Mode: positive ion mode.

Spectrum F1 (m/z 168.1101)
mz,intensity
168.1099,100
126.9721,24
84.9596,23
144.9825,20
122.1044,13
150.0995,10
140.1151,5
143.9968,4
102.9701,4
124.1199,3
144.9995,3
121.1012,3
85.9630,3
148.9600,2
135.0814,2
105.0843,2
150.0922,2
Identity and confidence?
Ion formula C10H15O2+; adduct and structure open. The selected precursor is its M+1 isotope peak. Retention time: 7.2 min.

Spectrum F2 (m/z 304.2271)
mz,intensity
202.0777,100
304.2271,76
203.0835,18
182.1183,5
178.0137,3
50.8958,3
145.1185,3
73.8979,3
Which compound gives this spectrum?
Tentative composition C19H30NO2+. Some main peaks are unassigned, so the spectrum may be mixed. Retention time: 7.3 min.

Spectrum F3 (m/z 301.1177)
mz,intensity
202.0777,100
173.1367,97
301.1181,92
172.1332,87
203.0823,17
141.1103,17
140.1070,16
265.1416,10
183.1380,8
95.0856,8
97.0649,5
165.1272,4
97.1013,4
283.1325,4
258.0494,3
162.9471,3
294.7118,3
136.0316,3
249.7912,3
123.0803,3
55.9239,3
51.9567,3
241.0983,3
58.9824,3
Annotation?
Fragments with one fitting formula: 140.1070 C8H14NO+, 97.0649 C6H9O+, 95.0856 C7H11+. No confident formula. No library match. Retention time: 7.3 min.

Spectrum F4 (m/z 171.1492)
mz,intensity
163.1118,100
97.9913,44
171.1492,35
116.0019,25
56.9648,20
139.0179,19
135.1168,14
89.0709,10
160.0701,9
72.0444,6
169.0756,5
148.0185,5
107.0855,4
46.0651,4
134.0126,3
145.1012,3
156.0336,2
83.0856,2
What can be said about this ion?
Tentative composition C9H19N2O+. A better scan would help confirm this. Some main peaks are unassigned, so the spectrum may be mixed. Retention time: 7.3 min.

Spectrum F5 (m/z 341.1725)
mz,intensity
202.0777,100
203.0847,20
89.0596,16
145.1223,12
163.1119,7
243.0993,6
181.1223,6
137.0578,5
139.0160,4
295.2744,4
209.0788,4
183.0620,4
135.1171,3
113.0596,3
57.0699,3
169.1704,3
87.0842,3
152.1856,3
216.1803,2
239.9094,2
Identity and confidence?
Fragments with one fitting formula: 163.1119 C11H15O+, 145.1223 C8H17O2+, 89.0596 C4H9O2+. Ranked ion formulas (unconfirmed): C19H26NaO4+ 0.09. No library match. Retention time: 7.3 min.

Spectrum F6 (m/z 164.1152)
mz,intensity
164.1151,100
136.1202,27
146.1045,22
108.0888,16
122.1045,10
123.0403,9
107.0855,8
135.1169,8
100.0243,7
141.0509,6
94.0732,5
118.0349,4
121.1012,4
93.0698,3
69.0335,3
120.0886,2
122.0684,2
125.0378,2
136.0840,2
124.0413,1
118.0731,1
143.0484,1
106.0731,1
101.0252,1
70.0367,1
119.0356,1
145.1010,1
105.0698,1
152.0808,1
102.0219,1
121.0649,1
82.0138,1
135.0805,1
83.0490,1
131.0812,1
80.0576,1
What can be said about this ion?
Ion formula C11H15O+; adduct and structure open. The selected precursor is its M+1 isotope peak. Retention time: 7.3 min.

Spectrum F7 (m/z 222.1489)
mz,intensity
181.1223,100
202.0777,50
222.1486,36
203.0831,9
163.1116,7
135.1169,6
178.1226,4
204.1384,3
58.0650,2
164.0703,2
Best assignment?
Tentative composition C13H20NO2+. (p = 0.85). Retention time: 7.3 min.
Peak formulas, by exact mass: 135.1169 C10H15+ loss of C3H5NO2 | 163.1116 C11H15O+ loss of C2H5NO | 181.1223 C11H17O2+ loss of C2H3N | 222.1486 C13H20NO2+ (precursor)

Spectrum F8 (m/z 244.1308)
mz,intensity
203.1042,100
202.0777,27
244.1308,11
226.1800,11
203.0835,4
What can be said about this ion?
Tentative composition C13H19NNaO2+. This ion alone may not settle the call. (p = 0.83). Retention time: 7.4 min.
Peak formulas, by exact mass: 203.1042 C11H16NaO2+ loss of C2H3N | 244.1308 C13H19NNaO2+ (precursor)

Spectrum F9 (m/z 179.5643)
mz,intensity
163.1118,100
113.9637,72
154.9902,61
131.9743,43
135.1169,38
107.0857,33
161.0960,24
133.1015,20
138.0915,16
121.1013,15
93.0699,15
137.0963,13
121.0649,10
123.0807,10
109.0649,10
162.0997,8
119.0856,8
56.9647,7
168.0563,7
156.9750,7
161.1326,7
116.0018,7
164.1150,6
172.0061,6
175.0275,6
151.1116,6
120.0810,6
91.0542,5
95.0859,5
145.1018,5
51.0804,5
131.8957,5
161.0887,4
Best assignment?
No confident formula. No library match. Retention time: 7.4 min.

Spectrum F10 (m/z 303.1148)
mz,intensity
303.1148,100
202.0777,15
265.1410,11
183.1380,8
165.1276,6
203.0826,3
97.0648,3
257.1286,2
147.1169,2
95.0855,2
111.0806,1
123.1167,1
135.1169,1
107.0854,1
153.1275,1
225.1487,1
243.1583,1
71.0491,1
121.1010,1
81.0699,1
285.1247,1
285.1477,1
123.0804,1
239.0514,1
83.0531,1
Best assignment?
Fragments with one fitting formula: 165.1276 C11H17O+, 147.1169 C11H15+, 135.1169 C10H15+, 123.1167 C9H15+, 121.1010 C9H13+, 111.0806 C7H11O+, 107.0854 C8H11+, 97.0648 C6H9O+, 95.0855 C7H11+, 71.0491 C4H7O+. No confident formula. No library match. Retention time: 7.4 min.

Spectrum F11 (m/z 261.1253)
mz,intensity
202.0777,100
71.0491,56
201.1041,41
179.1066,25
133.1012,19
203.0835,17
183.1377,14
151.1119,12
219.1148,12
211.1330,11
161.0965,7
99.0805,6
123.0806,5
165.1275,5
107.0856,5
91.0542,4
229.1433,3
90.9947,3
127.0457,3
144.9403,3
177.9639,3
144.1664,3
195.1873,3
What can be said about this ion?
Neutral losses: C2H2O to 219.1148, C2H4O2 to 201.1041. Fragments with one fitting formula: 151.1119 C10H15O+, 133.1012 C10H13+, 99.0805 C6H11O+, 71.0491 C4H7O+. No confident formula. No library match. Retention time: 7.4 min.

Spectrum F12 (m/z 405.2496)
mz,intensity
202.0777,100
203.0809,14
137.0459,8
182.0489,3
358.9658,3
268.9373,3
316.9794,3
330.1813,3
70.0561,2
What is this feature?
Fragments with one fitting formula: 137.0459 C5H5N4O+. Ranked ion formulas (unconfirmed): C21H33N4O4+ 0.53. The first would be C21H32N4O4 as [M+H]+. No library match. Retention time: 7.5 min.

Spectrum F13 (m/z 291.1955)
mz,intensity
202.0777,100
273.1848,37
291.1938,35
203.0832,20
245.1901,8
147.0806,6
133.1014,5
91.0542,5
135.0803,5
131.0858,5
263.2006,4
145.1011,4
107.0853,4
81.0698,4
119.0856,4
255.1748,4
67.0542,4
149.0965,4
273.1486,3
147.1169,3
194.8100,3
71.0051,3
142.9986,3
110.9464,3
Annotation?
Ion formula C18H27O3+; adduct and structure open. Retention time: 7.5 min.

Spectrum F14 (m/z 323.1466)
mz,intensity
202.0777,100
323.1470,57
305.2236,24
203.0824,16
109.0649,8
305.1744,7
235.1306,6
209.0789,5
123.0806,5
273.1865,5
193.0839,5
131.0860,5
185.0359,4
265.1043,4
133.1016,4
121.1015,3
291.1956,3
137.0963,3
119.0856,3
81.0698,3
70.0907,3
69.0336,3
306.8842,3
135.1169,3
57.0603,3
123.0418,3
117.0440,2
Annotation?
Tentative composition C15H24NaO6+. Retention time: 7.5 min.

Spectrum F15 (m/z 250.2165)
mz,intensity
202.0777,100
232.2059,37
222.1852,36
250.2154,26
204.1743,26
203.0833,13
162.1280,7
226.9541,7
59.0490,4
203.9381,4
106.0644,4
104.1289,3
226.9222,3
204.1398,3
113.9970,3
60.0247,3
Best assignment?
Tentative composition C16H28NO+. Retention time: 7.6 min.

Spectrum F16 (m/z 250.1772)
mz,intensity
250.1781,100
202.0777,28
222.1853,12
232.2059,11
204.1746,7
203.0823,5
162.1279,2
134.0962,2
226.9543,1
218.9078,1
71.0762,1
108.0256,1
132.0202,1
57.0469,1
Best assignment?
Ion formula C13H25NNaO2+; adduct and structure open. This ion alone may not settle the call. Retention time: 7.6 min.

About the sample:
Listed for the study as a whole: Synechococcus, environmental samples
Acquired on: Orbitrap Exploris 480
Preparation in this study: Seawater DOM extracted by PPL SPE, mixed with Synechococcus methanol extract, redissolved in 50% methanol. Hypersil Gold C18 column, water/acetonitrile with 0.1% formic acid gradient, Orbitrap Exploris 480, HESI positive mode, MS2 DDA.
Material: algal extract only
Method: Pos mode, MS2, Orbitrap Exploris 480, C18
Title: DOM Interlab Ring Trial LCMS - Lab 26
Repository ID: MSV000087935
